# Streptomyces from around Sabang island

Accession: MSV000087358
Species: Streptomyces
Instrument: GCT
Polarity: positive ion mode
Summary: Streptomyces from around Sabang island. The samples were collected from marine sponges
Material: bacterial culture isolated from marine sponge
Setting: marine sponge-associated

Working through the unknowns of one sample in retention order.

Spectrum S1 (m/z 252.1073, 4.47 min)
94.035 5.1 | 103.050 4.0 "C3H7N2O2+" | 109.047 4.1 |
117.055 5.9 "C5H9O3+" | 119.032 48.6 | 120.035 2.9 |
130.064 6.7 | 136.061 100.0 "C5H6N5+" | 137.054 13.6 |
146.061 3.1
Best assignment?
[M+H]+ of C10H13N5O3; best candidate, uncertain: Deoxyadenosine, Nc1ncnc2c1ncn2C1CC(O)C(CO)O1. Estimated probability 0.51.
Candidates for C10H13N5O3 [M+H]+, with the chance of each: Deoxyadenosine, Nc1ncnc2c1ncn2C1CC(O)C(CO)O1 51%; 5'-deoxyadenosine, CC1OC(n2cnc3c(N)ncnc32)C(O)C1O 5%; something else 44%

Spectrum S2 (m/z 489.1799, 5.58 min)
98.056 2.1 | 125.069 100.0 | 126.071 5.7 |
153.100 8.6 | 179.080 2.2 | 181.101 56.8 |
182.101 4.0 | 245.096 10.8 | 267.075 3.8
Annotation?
Ion formula probably C20H33N4O6S2+.

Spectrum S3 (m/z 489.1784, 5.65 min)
98.058 2.3 | 125.069 100.0 | 126.072 7.1 |
153.103 10.3 "C8H13N2O+" | 181.101 62.9 | 182.103 5.7 |
245.095 9.5 | 246.099 2.2
Identity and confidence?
Ion formula probably C20H33N4O6S2+. Estimated probability 0.81.
Candidates for C10H16N2O3S [2M+H]+, with the chance of each: Cyclo(L-Pro-OMet), C[S+]([O-])CCC1NC(=O)C2CCCN2C1=O 30%; something else 70%

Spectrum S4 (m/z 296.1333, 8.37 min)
94.035 6.2 | 120.045 18.8 "C7H6NO+" | 121.048 29.1 |
122.055 8.8 | 123.064 8.1 | 149.068 10.7 |
162.085 4.6 | 164.094 100.0 "C7H10N5+ (piece *n1cnc2c(N(C)C)ncnc21)" | 165.096 9.9 |
296.137 50.7 "precursor"
Annotation?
[M+H]+ of C12H17N5O4, probably N6,N6-Dimethyladenosine, CN(C)c1ncnc2c1ncn2C1OC(CO)C(O)C1O. Likely class: Purine nucleosides. Estimated probability 0.75.
Candidates for C12H17N5O4 [M+H]+, with the chance of each: N6,N6-Dimethyladenosine, CN(C)c1ncnc2c1ncn2C1OC(CO)C(O)C1O 75%; something else 25%

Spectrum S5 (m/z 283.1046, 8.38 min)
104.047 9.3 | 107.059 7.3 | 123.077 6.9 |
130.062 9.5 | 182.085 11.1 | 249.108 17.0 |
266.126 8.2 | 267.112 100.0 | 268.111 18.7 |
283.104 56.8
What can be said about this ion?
Ion formula C14H16N2NaO3+; adduct and structure open. Another ion of the same compound would help confirm this.

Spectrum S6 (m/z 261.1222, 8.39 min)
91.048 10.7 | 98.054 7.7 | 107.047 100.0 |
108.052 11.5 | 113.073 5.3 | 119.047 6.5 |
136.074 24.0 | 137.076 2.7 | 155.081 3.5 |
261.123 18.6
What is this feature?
[M+H]+ of C14H16N2O3: cyclo(tyrosyl-prolyl), O=C1NC(Cc2ccc(O)cc2)C(=O)N2CCCC12, or an isomer much like it. Much of the strong signal is not assigned to this ion.

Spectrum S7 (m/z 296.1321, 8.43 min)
94.034 5.8 | 108.049 4.2 | 120.043 13.4 |
121.048 27.7 | 122.056 5.2 | 123.064 11.1 |
149.069 11.3 | 164.094 100.0 "C7H10N5+" | 165.097 9.1 |
296.136 48.5 "precursor"
What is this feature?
[M+H]+ of C12H17N5O4; best candidate, uncertain: N6,N6-Dimethyladenosine, CN(C)c1ncnc2c1ncn2C1OC(CO)C(O)C1O. Estimated probability 0.52.
Candidates for C12H17N5O4 [M+H]+, with the chance of each: N6,N6-Dimethyladenosine, CN(C)c1ncnc2c1ncn2C1OC(CO)C(O)C1O 52%; something else 48%

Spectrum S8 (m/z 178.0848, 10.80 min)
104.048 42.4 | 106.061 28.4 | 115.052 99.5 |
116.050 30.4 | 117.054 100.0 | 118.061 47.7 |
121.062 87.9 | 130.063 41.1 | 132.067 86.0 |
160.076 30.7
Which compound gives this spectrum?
Likely formula C10H11NO2 ([M+H]+, ion C10H12NO2+). Much of the strong signal is not assigned to this ion.
